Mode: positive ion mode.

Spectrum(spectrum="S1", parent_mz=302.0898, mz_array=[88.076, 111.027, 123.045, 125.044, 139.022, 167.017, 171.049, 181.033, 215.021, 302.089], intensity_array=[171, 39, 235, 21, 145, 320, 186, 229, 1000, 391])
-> Peaks explained: 215.021 C9H11O2S2+, 171.049 C8H11O2S+, 167.017 C8H7O2S+, 139.022 C7H7OS+, 123.045 C7H7O2+, 88.076 C4H10NO+. Ion formula probably C13H20NO3S2+. Eluted at 177 s.

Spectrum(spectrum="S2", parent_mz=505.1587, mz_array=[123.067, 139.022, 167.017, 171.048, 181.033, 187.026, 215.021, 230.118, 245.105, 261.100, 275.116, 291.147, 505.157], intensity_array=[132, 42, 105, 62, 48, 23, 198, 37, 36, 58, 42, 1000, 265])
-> Candidate ion formulas, none certain: C20H30N2O11P+ (score 0.10, explains 100%). Eluted at 319 s.

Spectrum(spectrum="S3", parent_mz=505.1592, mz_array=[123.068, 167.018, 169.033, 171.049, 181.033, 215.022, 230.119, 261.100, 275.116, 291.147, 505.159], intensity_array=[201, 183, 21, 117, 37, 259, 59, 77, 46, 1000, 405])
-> Candidate ion formulas, none certain: C20H30N2O11P+ (score 0.09, explains 100%). Eluted at 303 s.

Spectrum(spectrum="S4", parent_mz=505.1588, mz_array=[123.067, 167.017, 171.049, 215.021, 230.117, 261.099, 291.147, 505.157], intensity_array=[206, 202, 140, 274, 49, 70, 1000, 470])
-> Ion formula probably C23H29N4O5S2+. Eluted at 291 s.

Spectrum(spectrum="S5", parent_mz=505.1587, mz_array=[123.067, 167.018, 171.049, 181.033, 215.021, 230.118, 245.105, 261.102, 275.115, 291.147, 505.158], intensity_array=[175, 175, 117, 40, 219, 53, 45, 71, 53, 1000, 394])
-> Candidate ion formulas, none certain: C20H30N2O11P+ (score 0.09, explains 100%). Eluted at 305 s.

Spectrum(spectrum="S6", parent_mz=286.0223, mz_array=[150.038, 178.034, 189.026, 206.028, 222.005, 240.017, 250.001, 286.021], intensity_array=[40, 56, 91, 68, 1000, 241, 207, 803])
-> Mass differences fit 2 H2O to 250.001, CH2O2 to 240.017, CH2O2 + H2O to 222.005. Ion formula probably C11H12NO4S2+. This scan alone may not settle the call. Eluted at 290 s.

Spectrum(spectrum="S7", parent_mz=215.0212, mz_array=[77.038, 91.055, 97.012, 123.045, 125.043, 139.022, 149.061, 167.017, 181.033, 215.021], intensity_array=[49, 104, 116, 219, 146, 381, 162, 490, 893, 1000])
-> Mass differences fit H2S to 181.033, CH4S to 167.017. Likely formula C9H10O2S2 ([M+H]+, ion C9H11O2S2+). This scan alone may not settle the call. Eluted at 189 s.
Structure candidates for C9H10O2S2 [M+H]+, most likely first: CSC1=C(SC)C(=O)C(C)=CC1=O (0.18); CSC1=CC(=O)C(C)=C(SC)C1=O (in silico) (0.06); CSC1=CC(=O)C(SC)=C(C)C1=O (in silico) (0.03); not listed (0.73)

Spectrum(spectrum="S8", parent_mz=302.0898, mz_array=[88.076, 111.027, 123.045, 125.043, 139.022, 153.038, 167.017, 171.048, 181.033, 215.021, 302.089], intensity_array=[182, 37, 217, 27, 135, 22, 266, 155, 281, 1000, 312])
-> Likely formula C13H19NO3S2 ([M+H]+, ion C13H20NO3S2+). Eluted at 178 s.

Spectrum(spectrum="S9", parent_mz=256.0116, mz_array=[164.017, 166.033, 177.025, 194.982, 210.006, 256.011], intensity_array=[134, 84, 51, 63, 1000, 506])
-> Mass differences fit CH2O2 to 210.006. Likely formula C10H9NO3S2 ([M+H]+, ion C10H10NO3S2+). This scan alone may not settle the call. Eluted at 308 s.
Structure candidates for C10H9NO3S2 [M+H]+, most likely first: 2-[(6-methoxy-1,3-benzothiazol-2-yl)sulfanyl]acetic acid, COc1ccc2nc(SCC(=O)O)sc2c1 (0.41); 2-[(5-methoxy-1,3-benzothiazol-2-yl)sulfanyl]acetic acid, COc1ccc2sc(SCC(=O)O)nc2c1 (0.09); not listed (0.50)

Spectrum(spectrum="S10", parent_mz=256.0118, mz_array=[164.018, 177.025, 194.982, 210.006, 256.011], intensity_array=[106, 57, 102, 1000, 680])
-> Mass differences fit CH2O2 to 210.006. Likely formula C10H9NO3S2 ([M+H]+, ion C10H10NO3S2+). This scan alone may not settle the call. Eluted at 306 s.
Structure candidates for C10H9NO3S2 [M+H]+, most likely first: 2-[(6-methoxy-1,3-benzothiazol-2-yl)sulfanyl]acetic acid, COc1ccc2nc(SCC(=O)O)sc2c1 (0.37); 2-[(5-methoxy-1,3-benzothiazol-2-yl)sulfanyl]acetic acid, COc1ccc2sc(SCC(=O)O)nc2c1 (0.08); not listed (0.55)

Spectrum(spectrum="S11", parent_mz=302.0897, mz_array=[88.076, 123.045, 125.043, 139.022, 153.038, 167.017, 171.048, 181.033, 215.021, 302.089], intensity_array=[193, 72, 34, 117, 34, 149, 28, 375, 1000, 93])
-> Likely formula C13H19NO3S2 ([M+H]+, ion C13H20NO3S2+). Eluted at 191 s.

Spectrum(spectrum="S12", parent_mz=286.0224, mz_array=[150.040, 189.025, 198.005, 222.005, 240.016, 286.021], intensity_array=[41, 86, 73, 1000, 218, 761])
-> Mass differences fit CH2O2 to 240.016, CH2O2 + H2O to 222.005. Ion formula probably C11H12NO4S2+. This scan alone may not settle the call. Eluted at 288 s.
Structure candidates for C11H11NO4S2 [M+H]+, most likely first: O=C(O)CC(C(=O)O)c1ccc2c(c1)NC(S)S2 (0.07); 2-(2-sulfanyl-3H-1,3-benzothiazol-2-yl)butanedioic acid, O=C(O)CC(C(=O)O)C1(S)Nc2ccccc2S1 (0.03); not listed (0.90)

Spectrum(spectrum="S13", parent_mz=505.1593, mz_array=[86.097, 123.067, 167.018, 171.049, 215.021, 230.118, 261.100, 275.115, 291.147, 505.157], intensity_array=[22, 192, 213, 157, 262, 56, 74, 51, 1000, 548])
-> Ion formula probably C23H29N4O5S2+. Eluted at 288 s.

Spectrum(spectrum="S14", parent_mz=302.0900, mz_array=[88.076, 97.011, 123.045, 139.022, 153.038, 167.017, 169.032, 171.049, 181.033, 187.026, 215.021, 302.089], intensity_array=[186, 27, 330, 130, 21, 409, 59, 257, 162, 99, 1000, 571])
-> Fragment formulas: 215.021 C9H11O2S2+, 167.017 C8H7O2S+, 123.045 C7H7O2+. Ion formula probably C13H20NO3S2+. Eluted at 175 s.

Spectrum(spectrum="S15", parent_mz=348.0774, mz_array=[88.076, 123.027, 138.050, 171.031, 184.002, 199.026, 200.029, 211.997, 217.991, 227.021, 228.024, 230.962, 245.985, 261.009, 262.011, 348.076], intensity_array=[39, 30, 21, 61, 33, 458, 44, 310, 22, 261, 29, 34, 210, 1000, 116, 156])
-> Ion formula probably C14H22NO3S3+. Eluted at 299 s.

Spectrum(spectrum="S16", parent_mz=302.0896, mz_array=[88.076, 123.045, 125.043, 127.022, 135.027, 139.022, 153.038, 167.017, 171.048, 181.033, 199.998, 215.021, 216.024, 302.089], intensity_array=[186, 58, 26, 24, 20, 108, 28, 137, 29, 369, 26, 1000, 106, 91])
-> Peaks explained: 215.021 C9H11O2S2+, 167.017 C8H7O2S+, 139.022 C7H7OS+, 88.076 C4H10NO+. Likely formula C13H19NO3S2 ([M+H]+, ion C13H20NO3S2+). Eluted at 189 s.

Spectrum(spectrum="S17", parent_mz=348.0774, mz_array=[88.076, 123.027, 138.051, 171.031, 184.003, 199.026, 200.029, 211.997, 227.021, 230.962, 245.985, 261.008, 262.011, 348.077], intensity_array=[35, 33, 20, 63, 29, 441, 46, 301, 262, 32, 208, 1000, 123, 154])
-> Ion formula probably C14H22NO3S3+. Eluted at 301 s.

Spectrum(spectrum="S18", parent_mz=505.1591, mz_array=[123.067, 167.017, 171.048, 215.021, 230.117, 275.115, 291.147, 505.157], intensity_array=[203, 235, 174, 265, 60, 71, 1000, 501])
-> Fragment formulas: 230.117 C14H16NO2+, 171.048 C8H11O2S+, 123.067 C5H7N4+. Ion formula probably C23H29N4O5S2+. Eluted at 290 s.

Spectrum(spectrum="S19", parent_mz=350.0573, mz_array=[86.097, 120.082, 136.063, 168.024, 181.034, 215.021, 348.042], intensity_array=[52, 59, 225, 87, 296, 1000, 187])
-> Small ions: 86.097 C5H12N+. Eluted at 277 s.

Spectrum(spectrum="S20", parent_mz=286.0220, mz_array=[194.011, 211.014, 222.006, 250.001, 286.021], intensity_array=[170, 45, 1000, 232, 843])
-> Mass differences fit 2 H2O to 250.001, CH2O2 + H2O to 222.006. Ion formula probably C11H12NO4S2+. This scan alone may not settle the call. Eluted at 274 s.
Structure candidates for C11H11NO4S2 [M+H]+, most likely first: O=C(O)CC(C(=O)O)c1ccc2c(c1)NC(S)S2 (0.07); 2-(2-sulfanyl-3H-1,3-benzothiazol-2-yl)butanedioic acid, O=C(O)CC(C(=O)O)C1(S)Nc2ccccc2S1 (0.03); not listed (0.90)

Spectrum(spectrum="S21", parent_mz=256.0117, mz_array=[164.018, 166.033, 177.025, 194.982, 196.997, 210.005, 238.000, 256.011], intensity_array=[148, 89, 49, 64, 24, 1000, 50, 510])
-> Mass differences fit CH2O2 to 210.005. Fragment formulas: 238.000 C10H8NO2S2+, 210.005 C9H8NOS2+, 166.033 C8H8NOS+, 164.018 C8H6NOS+. [M+H]+ of C10H9NO3S2; a weak lead is 2-[(6-methoxy-1,3-benzothiazol-2-yl)sulfanyl]acetic acid, COc1ccc2nc(SCC(=O)O)sc2c1 or something close to it. Eluted at 309 s.
Structure candidates for C10H9NO3S2 [M+H]+, most likely first: 2-[(6-methoxy-1,3-benzothiazol-2-yl)sulfanyl]acetic acid, COc1ccc2nc(SCC(=O)O)sc2c1 (0.44); 2-[(5-methoxy-1,3-benzothiazol-2-yl)sulfanyl]acetic acid, COc1ccc2sc(SCC(=O)O)nc2c1 (0.10); not listed (0.46)

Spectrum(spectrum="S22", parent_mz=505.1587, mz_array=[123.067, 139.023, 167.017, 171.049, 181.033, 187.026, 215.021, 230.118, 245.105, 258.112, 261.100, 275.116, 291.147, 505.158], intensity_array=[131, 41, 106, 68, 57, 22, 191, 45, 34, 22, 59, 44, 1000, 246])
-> Candidate ion formulas, none certain: C20H30N2O11P+ (score 0.09, explains 100%). Eluted at 320 s.

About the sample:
Sample origin: Burkholderia cenocepacia
MS platform: impact II
Sample metadata: extract: C18 solid-phase extraction; treatment: vehicle (DMSO); medium: SCFM2; strain: C5424; time: 48 h
Project: Burkholderia trimethoprim SCFM2vsLB
